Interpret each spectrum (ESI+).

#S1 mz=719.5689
59.050 <13> [C3H7O+]
60.082 <4> [C3H10N+]
86.097 <19> [C5H12N+]
91.930 <6>
104.108 <2>
125.000 <10> [C2H6O4P+]
184.074 <100>
185.077 <5>
719.569 <7> [C39H80N2O7P+ precursor]
Interpretation: Likely formula C39H79N2O7P ([M+H]+, ion C39H80N2O7P+). Retention 702 s.

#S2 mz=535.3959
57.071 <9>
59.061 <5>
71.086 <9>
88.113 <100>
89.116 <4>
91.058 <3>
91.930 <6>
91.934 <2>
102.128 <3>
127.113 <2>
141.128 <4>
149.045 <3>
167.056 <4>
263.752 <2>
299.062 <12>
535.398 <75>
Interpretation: Composition C30H56NaO6+; not identified further. A better scan would help confirm this. Some main peaks are unassigned, so the spectrum may be mixed. Retention 702 s.

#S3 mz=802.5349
67.055 <9> [C5H7+]
71.074 <9>
71.086 <7> [C5H11+]
79.055 <4>
81.071 <7> [C6H9+]
86.097 <75> [C5H12N+]
91.055 <7> [C7H7+]
91.931 <9>
93.071 <8> [C7H9+]
95.086 <9> [C7H11+]
105.070 <6> [C8H9+]
125.000 <9>
146.982 <100> [C2H5NaO4P+]
184.074 <68>
313.275 <10> [C19H37O3+]
413.267 <3>
597.488 <4>
619.471 <45>
620.475 <9>
743.463 <23> [C41H69NaO8P+ loss of C3H9N]
744.466 <6>
802.536 <63> [C44H78NNaO8P+ precursor]
Interpretation: Likely the lipid PC 36:5 (C44H78NO8P, [M+Na]+). Retention 705 s.

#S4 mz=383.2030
59.061 <5>
81.071 <26> [C6H9+]
87.045 <3> [C4H7O2+]
91.930 <10>
95.086 <5> [C7H11+]
103.076 <23> [C5H11O2+]
107.049 <3> [C7H7O+]
117.132 <2>
139.020 <2>
157.101 <3> [C12H13+]
175.070 <3>
266.140 <3>
267.121 <3> [C12H20NaO5+ loss of C6H12O2]
327.143 <3> [C14H24NaO7+ loss of C4H8]
335.680 <2>
373.433 <2>
383.204 <100> [C18H32NaO7+ precursor]
Interpretation: Tentatively Tributyl citrate, CCCCOC(=O)CC(O)(CC(=O)OCCCC)C(=O)OCCCC (C18H32O7, [M+Na]+). A better scan would help confirm this. Retention 707 s.
Candidates for C18H32O7 [M+Na]+, with the chance of each: Tributyl citrate, CCCCOC(=O)CC(O)(CC(=O)OCCCC)C(=O)OCCCC: 0.62; other: 0.38

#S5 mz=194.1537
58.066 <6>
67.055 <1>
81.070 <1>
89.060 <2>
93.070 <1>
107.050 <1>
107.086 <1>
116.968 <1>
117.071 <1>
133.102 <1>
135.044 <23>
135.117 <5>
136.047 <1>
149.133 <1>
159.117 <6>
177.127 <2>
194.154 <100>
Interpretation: Likely formula C12H19NO ([M+H]+, ion C12H20NO+). Retention 708 s.

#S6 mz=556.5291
59.061 <46>
73.029 <7> [C3H5O2+]
85.936 <3>
87.045 <7> [C4H7O2+]
91.930 <16>
91.935 <5>
104.961 <4>
146.118 <4> [C7H16NO2+]
226.164 <4>
270.036 <4>
283.264 <51> [C18H35O2+]
300.290 <27> [C18H38NO2+]
311.294 <4> [C20H39O2+]
407.872 <4>
556.530 <100> [C34H70NO4+ precursor]
Interpretation: Best ion formula, uncertain: C34H70NO4+. Retention 709 s.

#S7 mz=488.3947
57.071 <59> [C4H9+]
59.061 <9>
67.055 <4> [C5H7+]
71.086 <3>
73.029 <10> [C3H5O2+]
91.929 <15>
91.935 <6>
96.979 <2>
109.102 <14> [C8H13+]
127.112 <53> [C8H15O+]
166.205 <2>
192.993 <3>
215.935 <2>
327.253 <100> [C19H35O4+ loss of C8H19NO2]
328.257 <10>
Interpretation: Best ion formula, uncertain: C27H54NO6+. Retention 710 s.

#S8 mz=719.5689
59.050 <4>
60.082 <3>
86.097 <20> [C5H12N+]
91.929 <3>
104.107 <2>
125.000 <11> [C2H6O4P+]
184.074 <100>
185.078 <3>
719.568 <6> [C39H80N2O7P+ precursor]
Interpretation: Likely formula C39H79N2O7P ([M+H]+, ion C39H80N2O7P+). Retention 712 s.

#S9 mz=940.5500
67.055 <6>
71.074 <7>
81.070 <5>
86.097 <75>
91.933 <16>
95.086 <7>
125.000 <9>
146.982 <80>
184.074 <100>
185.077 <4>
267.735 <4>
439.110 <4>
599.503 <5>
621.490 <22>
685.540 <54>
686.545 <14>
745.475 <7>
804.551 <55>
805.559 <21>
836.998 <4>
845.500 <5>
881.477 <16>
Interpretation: Mass differences fit C3H9N to 881.477. Low-mass fragments fit 95.086 C7H11+, 86.097 C5H12N+, 67.055 C5H7+. Formula: undetermined. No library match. Retention 713 s.

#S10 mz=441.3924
57.071 <36> [C4H9+]
59.061 <100>
71.086 <42> [C5H11+]
85.102 <34> [C6H13+]
88.113 <6>
91.930 <7>
101.060 <46> [C5H9O2+]
111.045 <35> [C6H7O2+]
129.055 <54> [C6H9O3+]
147.065 <26> [C6H11O4+]
214.075 <6>
Interpretation: Likely formula C27H52O4 ([M+H]+, ion C27H53O4+). Likely class: Fatty Acyls. Retention 714 s.
Candidates for C27H52O4 [M+H]+, with the chance of each: CCCCCCCCCCCCCOC(=O)CCCCC(=O)OCCCCCCCC (in silico): 0.14; other: 0.86

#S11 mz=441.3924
57.071 <31> [C4H9+]
59.061 <100>
71.086 <42> [C5H11+]
85.102 <19> [C6H13+]
87.045 <6> [C4H7O2+]
88.113 <10>
101.060 <34> [C5H9O2+]
111.044 <40> [C6H7O2+]
112.926 <4>
129.055 <35> [C6H9O3+]
147.066 <21> [C6H11O4+]
241.181 <6> [C14H25O3+]
253.950 <5>
Interpretation: Likely formula C27H52O4 ([M+H]+, ion C27H53O4+). Likely class: Fatty Acyls. Retention 725 s.
Candidates for C27H52O4 [M+H]+, with the chance of each: CCCCCCCCCCCCCOC(=O)CCCCC(=O)OCCCCCCCC (in silico): 0.14; other: 0.86

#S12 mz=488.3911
57.071 <62> [C4H9+]
67.055 <5> [C5H7+]
91.933 <4>
106.991 <2>
109.102 <15> [C8H13+]
127.112 <42> [C8H15O+]
154.038 <2>
183.925 <3>
254.221 <3>
327.253 <100> [C19H35O4+ loss of C8H19NO2]
327.290 <4> [C20H39O3+ loss of C7H15NO3]
328.258 <16>
369.782 <3>
Interpretation: Best ion formula, uncertain: C27H54NO6+. Retention 732 s.

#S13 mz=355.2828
57.071 <31> [C4H9+]
59.050 <23> [C3H7O+]
67.055 <5> [C5H7+]
71.086 <12> [C5H11+]
81.071 <8> [C6H9+]
85.102 <8> [C6H13+]
87.045 <12> [C4H7O2+]
89.061 <3>
91.930 <3>
95.086 <11> [C7H11+]
101.097 <3>
103.076 <100> [C5H11O2+]
104.079 <9>
109.102 <6> [C8H13+]
119.071 <4> [C5H11O3+]
127.112 <12> [C8H15O+]
155.143 <7> [C10H19O+]
163.133 <3>
175.133 <5> [C9H19O3+ loss of C12H20O]
355.285 <35> [C21H39O4+ precursor]
Interpretation: Composition C21H39O4+; not identified further. A better scan would help confirm this. Retention 741 s.

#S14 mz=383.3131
57.071 <24> [C4H9+]
67.055 <12> [C5H7+]
69.071 <4> [C5H9+]
71.086 <61> [C5H11+]
81.071 <39> [C6H9+]
83.086 <4> [C6H11+]
85.102 <38> [C6H13+]
91.933 <3>
95.086 <45> [C7H11+]
96.089 <3>
103.076 <4> [C5H11O2+]
137.133 <6> [C10H17+]
155.143 <37> [C10H19O+]
156.147 <2>
383.316 <100> [C23H43O4+ precursor]
Interpretation: Best ion formula, uncertain: C23H43O4+. Retention 741 s.

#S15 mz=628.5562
57.071 <19> [C4H9+]
67.055 <4>
69.071 <4> [C5H9+]
71.086 <16> [C5H11+]
73.029 <4> [C3H5O2+]
79.055 <3>
81.071 <16> [C6H9+]
83.086 <8> [C6H11+]
85.102 <23> [C6H13+]
91.055 <4>
93.070 <7> [C7H9+]
95.086 <17> [C7H11+]
97.101 <4> [C7H13+]
102.128 <100>
107.086 <3>
109.102 <3>
123.117 <4>
313.274 <15> [C19H37O3+]
341.306 <7> [C21H41O3+]
355.285 <10> [C21H39O4+]
593.515 <26> [C37H69O5+ loss of H2O + NH3]
594.517 <3>
Interpretation: Composition C37H74NO6+; not identified further. A better scan would help confirm this. Retention 749 s.

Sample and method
Organism or sample type: Homo sapiens
Instrument: Q-Exactive
Preparation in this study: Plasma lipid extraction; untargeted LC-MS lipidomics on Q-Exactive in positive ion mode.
Material: plasma
Method: positive mode LC-MS, Q-Exactive
Clinical group: early-stage lung cancer
Project: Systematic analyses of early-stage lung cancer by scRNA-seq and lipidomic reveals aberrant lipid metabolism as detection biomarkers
Keywords: lung cancer, early detection, lipidomics, plasma
Repository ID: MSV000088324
